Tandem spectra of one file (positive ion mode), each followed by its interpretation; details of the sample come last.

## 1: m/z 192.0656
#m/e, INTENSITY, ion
118.0664, 4, 
128.0488, 21, C9H6N+
129.0567, 3, 
132.0446, 7, C8H6NO+
146.0594, 100, C9H8NO+
147.0667, 6, 
174.0560, 28, 
175.0589, 3, 
182.0567, 2, 
192.0646, 8, C10H10NO3+ precursor
-> Ion C10H10NO3+, likely [M+H]+ of C10H9NO3; structure open. This scan alone may not settle the call. Eluted at 140 s.

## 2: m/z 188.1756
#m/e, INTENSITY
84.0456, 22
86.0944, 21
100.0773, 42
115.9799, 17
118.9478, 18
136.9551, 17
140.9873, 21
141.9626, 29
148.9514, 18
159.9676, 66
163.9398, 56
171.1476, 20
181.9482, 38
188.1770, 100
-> Tentative composition C9H22N3O+. This scan alone may not settle the call. Some main peaks are unassigned, so the spectrum may be mixed. Eluted at 32 s.

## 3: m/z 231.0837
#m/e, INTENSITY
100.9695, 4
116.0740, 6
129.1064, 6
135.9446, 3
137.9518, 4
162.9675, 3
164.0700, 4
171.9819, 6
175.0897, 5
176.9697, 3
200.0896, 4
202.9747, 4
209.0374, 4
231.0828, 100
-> Tentative composition C8H16NaO6+. Another ion of the same compound would help confirm this. Eluted at 43 s.

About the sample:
Source: Homo sapiens
Mass spectrometer: maXis
Material: feces (swab extract)
Extract: 90% ethanol
Project: AMG 500 09202016
MassIVE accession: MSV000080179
